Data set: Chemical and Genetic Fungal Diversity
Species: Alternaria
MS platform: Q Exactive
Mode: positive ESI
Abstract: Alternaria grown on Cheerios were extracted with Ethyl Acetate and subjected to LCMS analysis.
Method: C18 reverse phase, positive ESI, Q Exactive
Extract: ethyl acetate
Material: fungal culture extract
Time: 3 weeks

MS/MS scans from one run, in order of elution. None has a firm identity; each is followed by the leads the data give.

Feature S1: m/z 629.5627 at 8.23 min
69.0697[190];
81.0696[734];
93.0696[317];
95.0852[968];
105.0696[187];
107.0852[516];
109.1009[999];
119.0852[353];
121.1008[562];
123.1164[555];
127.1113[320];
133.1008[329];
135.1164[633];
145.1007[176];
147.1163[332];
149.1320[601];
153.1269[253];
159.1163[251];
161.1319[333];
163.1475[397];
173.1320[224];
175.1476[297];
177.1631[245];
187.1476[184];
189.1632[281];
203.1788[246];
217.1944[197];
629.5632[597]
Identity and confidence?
Ranked ion formulas (unconfirmed): C45H73O+ (100% of fragment height). The first would be C45H72O as [M+H]+. Assuming C45H73O+: peaks explained: 217.1944 C16H25+, 203.1788 C15H23+, 189.1632 C14H21+, 187.1476 C14H19+, 177.1631 C13H21+, 175.1476 C13H19+, 173.1320 C13H17+, 163.1475 C12H19+, 161.1319 C12H17+, 159.1163 C12H15+, 153.1269 C10H17O+, 149.1320 C11H17+, 147.1163 C11H15+, 145.1007 C11H13+, 135.1164 C10H15+, 133.1008 C10H13+, 127.1113 C8H15O+, 119.0852 C9H11+, 109.1009 C8H13+, 107.0852 C8H11+, 105.0696 C8H9+, 95.0852 C7H11+, 93.0696 C7H9+, 81.0696 C6H9+, 69.0697 C5H9+.

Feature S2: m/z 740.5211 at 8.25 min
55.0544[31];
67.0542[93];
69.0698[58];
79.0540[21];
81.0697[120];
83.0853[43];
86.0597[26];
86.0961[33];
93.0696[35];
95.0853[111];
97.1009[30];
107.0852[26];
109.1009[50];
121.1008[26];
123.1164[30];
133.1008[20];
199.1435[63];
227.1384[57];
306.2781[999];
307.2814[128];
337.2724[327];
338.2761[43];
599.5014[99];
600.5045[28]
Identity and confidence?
C41H75NO8P+; most likely C41H74NO8P as [M+H]+. No structure assigned. Likely class: Glycerophospholipids.
Peak assignments: 67.0542 C5H7+ | 69.0698 C5H9+ | 81.0697 C6H9+ | 83.0853 C6H11+ | 95.0853 C7H11+ | 109.1009 C8H13+ | 306.2781 C20H36NO+ | 337.2724 C21H37O3+ | 599.5014 C39H67O4+
Chance of each structure for C41H74NO8P [M+H]+: 0.30 LNAPE 18:2/N-18:2, CCCCCC=CCC=CCCCCCCCC(=O)NCCOP(=O)(O)OCC(O)COC(=O)CCCCCCCC=CCC=CCCCCC | 0.70 other

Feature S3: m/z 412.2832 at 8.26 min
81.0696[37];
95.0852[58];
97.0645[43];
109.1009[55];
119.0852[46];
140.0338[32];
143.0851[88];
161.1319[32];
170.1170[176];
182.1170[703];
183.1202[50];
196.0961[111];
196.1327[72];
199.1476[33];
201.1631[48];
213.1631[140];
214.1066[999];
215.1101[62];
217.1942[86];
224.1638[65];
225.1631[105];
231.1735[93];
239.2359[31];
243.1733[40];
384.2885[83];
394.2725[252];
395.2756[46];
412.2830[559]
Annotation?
Ion formula C26H38NO3+; adduct and structure open. Likely class: Prenol lipids.
Peak assignments: 95.0852 C7H11+ | 97.0645 C6H9O+ | 109.1009 C8H13+ | 119.0852 C9H11+ | 143.0851 C11H11+ | 170.1170 C9H16NO2+ | 182.1170 C10H16NO2+ | 196.0961 C10H14NO3+ | 196.1327 C11H18NO2+ | 201.1631 C15H21+ | 213.1631 C16H21+ | 217.1942 C16H25+ | 224.1638 C13H22NO2+ | 225.1631 C17H21+ | 231.1735 C16H23O+ | 384.2885 C25H38NO2+ (CO lost) | 394.2725 C26H36NO2+ (H2O lost) | 412.2830 C26H38NO3+ precursor

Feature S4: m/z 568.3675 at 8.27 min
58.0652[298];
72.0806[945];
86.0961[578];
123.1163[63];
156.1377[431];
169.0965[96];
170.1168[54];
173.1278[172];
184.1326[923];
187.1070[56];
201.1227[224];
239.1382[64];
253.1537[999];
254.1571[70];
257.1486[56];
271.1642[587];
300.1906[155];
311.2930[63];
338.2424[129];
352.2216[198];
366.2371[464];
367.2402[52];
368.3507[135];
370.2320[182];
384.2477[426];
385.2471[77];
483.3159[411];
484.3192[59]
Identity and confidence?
Low-mass fragments fit 173.1278 C8H17N2O2+, 170.1168 C9H16NO2+, 169.0965 C8H13N2O2+, 156.1377 C9H18NO+, 86.0961 C5H12N+, 72.0806 C4H10N+, 58.0652 C3H8N+. Commonly read as 86.0961 (leucine or isoleucine immonium), though other structures fit. Ranked ion formulas (unconfirmed): C28H50N5O7+ (98% of fragment height).

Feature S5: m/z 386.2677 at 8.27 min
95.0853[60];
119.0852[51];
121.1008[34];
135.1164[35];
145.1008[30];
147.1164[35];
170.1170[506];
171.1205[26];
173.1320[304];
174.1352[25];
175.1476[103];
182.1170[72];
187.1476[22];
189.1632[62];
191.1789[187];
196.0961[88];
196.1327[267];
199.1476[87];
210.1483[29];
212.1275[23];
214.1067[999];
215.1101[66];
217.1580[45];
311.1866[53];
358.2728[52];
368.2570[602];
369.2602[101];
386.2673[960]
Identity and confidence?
C24H36NO3+; most likely C24H35NO3 as [M+H]+. No structure assigned.
Peak assignments: 95.0853 C7H11+ | 119.0852 C9H11+ | 170.1170 C9H16NO2+ | 173.1320 C13H17+ | 175.1476 C13H19+ | 182.1170 C10H16NO2+ | 189.1632 C14H21+ | 191.1789 C14H23+ | 196.0961 C10H14NO3+ | 196.1327 C11H18NO2+ | 199.1476 C15H19+ | 217.1580 C15H21O+ | 358.2728 C23H36NO2+ (CO lost) | 368.2570 C24H34NO2+ (H2O lost) | 386.2673 C24H36NO3+ precursor

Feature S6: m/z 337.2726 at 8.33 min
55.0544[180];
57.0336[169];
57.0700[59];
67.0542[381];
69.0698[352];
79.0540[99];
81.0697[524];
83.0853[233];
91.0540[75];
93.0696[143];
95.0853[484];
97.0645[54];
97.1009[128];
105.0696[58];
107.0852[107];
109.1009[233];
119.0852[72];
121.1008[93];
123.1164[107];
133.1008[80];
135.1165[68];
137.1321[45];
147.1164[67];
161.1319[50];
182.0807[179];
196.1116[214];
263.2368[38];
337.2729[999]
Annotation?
Probably MG 18:2, C21H38O4, as [M+H-H2O]+.
Peak assignments: 55.0544 C4H7+ | 57.0336 C3H5O+ | 57.0700 C4H9+ | 67.0542 C5H7+ | 69.0698 C5H9+ | 79.0540 C6H7+ | 81.0697 C6H9+ | 83.0853 C6H11+ | 91.0540 C7H7+ | 93.0696 C7H9+ | 95.0853 C7H11+ | 97.0645 C6H9O+ | 97.1009 C7H13+ | 105.0696 C8H9+ | 107.0852 C8H11+ | 109.1009 C8H13+ | 119.0852 C9H11+ | 133.1008 C10H13+ | 135.1165 C10H15+ | 137.1321 C10H17+ | 147.1164 C11H15+ | 161.1319 C12H17+ | 263.2368 C18H31O+ (C3H6O2 lost) | 337.2729 C21H37O3+ precursor

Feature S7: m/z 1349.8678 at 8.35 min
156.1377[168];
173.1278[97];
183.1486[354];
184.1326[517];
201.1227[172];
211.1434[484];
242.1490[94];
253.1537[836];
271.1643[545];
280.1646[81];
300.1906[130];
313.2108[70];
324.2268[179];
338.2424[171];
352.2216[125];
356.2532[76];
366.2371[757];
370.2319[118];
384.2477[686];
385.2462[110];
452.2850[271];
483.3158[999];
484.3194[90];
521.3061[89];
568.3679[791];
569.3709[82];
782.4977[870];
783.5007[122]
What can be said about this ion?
Low-mass fragments fit 173.1278 C8H17N2O2+, 156.1377 C9H18NO+.

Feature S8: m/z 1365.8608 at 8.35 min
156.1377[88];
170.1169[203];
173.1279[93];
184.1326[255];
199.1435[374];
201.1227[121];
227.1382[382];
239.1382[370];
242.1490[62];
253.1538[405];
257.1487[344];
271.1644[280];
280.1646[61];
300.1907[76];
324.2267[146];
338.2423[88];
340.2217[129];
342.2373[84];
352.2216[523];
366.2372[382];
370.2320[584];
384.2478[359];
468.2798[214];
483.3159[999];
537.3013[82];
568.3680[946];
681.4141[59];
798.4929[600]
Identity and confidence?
Low-mass fragments fit 173.1279 C8H17N2O2+, 170.1169 C9H16NO2+, 156.1377 C9H18NO+.

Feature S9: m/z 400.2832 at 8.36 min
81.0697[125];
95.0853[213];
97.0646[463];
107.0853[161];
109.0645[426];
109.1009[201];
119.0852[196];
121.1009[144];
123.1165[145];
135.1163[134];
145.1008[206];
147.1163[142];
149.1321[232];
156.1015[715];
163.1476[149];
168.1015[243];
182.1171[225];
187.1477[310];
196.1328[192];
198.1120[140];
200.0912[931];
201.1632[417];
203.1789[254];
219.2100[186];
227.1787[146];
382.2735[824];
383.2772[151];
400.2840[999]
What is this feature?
C25H38NO3+; most likely C25H37NO3 as [M+H]+. No structure assigned.
Peak assignments: 81.0697 C6H9+ | 95.0853 C7H11+ | 97.0646 C6H9O+ | 107.0853 C8H11+ | 109.0645 C7H9O+ | 109.1009 C8H13+ | 119.0852 C9H11+ | 135.1163 C10H15+ | 145.1008 C11H13+ | 147.1163 C11H15+ | 149.1321 C11H17+ | 156.1015 C8H14NO2+ | 163.1476 C12H19+ | 168.1015 C9H14NO2+ | 182.1171 C10H16NO2+ | 187.1477 C14H19+ | 196.1328 C11H18NO2+ | 198.1120 C10H16NO3+ | 201.1632 C15H21+ | 203.1789 C15H23+ | 219.2100 C16H27+ | 227.1787 C17H23+ | 382.2735 C25H36NO2+ (H2O lost) | 400.2840 C25H38NO3+ precursor
Chance of each structure for C25H37NO3 [M+H]+: 0.30 CC=C(C)C1C(C)=CC2CCCC(C)C2C1C(=O)C1=C(O)C(C(C)C)N(C)C1=O | 0.04 CC=C(C)C1C(C)=CC2CCCC(C)C2C1C(O)=C1C(=O)NC(C(C)CC)C1=O (in silico) | 0.66 other

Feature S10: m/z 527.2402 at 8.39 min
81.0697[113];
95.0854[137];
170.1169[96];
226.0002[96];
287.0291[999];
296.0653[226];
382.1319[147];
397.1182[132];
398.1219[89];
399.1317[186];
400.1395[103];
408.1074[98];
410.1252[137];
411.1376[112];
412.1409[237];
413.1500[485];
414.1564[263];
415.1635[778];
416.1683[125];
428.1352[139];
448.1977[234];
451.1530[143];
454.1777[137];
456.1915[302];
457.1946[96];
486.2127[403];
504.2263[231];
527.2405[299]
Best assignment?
Low-mass fragments fit 170.1169 C9H16NO2+, 95.0854 C7H11+, 81.0697 C6H9+.

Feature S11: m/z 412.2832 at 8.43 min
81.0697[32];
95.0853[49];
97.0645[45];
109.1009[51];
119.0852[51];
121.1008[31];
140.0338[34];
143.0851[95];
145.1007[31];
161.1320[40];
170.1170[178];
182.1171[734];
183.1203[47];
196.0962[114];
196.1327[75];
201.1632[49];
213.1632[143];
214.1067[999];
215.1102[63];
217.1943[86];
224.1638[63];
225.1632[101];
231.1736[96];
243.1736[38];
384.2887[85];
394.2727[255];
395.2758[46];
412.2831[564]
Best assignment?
Ion formula C26H38NO3+; adduct and structure open. Likely class: Prenol lipids.
Peak assignments: 95.0853 C7H11+ | 97.0645 C6H9O+ | 109.1009 C8H13+ | 119.0852 C9H11+ | 143.0851 C11H11+ | 170.1170 C9H16NO2+ | 182.1171 C10H16NO2+ | 196.0962 C10H14NO3+ | 196.1327 C11H18NO2+ | 201.1632 C15H21+ | 213.1632 C16H21+ | 217.1943 C16H25+ | 224.1638 C13H22NO2+ | 225.1632 C17H21+ | 231.1736 C16H23O+ | 384.2887 C25H38NO2+ (CO lost) | 394.2727 C26H36NO2+ (H2O lost) | 412.2831 C26H38NO3+ precursor

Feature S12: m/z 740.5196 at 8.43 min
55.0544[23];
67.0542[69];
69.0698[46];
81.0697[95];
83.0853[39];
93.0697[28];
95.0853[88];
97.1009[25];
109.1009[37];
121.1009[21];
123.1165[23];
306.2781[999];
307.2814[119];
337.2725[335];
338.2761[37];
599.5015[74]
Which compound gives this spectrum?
C41H75NO8P+; most likely C41H74NO8P as [M+H]+. No structure assigned.
Peak assignments: 67.0542 C5H7+ | 69.0698 C5H9+ | 81.0697 C6H9+ | 95.0853 C7H11+ | 306.2781 C20H36NO+ | 337.2725 C21H37O3+ | 599.5015 C39H67O4+
Chance of each structure for C41H74NO8P [M+H]+: 0.30 LNAPE 18:2/N-18:2, CCCCCC=CCC=CCCCCCCCC(=O)NCCOP(=O)(O)OCC(O)COC(=O)CCCCCCCC=CCC=CCCCCC | 0.70 other

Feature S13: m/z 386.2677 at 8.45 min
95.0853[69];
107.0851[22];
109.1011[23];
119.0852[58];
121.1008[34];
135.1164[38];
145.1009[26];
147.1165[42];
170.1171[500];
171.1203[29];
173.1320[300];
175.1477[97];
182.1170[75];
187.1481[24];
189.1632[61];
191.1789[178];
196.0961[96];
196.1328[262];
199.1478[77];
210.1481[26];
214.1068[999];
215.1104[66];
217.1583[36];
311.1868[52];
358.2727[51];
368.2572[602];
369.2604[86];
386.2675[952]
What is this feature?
C24H36NO3+; most likely C24H35NO3 as [M+H]+. No structure assigned.
Peak assignments: 95.0853 C7H11+ | 119.0852 C9H11+ | 147.1165 C11H15+ | 170.1171 C9H16NO2+ | 173.1320 C13H17+ | 175.1477 C13H19+ | 182.1170 C10H16NO2+ | 189.1632 C14H21+ | 191.1789 C14H23+ | 196.0961 C10H14NO3+ | 196.1328 C11H18NO2+ | 199.1478 C15H19+ | 358.2727 C23H36NO2+ (CO lost) | 368.2572 C24H34NO2+ (H2O lost) | 386.2675 C24H36NO3+ precursor

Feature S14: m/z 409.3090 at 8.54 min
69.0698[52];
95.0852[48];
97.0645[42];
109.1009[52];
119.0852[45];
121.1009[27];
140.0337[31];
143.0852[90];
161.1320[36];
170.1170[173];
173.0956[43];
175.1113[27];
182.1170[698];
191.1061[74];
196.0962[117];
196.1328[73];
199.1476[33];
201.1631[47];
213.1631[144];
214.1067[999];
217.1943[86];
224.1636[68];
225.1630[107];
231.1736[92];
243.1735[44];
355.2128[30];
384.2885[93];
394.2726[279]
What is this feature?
Ion formula C28H41O2+; adduct and structure open. This scan alone may not settle the call. Much of the strong signal is not assigned to this ion.

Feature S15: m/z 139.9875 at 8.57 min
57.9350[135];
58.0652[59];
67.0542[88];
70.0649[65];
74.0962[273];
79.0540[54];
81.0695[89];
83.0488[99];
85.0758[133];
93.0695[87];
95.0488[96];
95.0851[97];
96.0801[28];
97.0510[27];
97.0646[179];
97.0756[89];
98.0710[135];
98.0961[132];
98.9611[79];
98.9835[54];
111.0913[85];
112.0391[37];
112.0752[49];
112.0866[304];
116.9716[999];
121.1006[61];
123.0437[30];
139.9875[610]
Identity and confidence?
Unassigned.
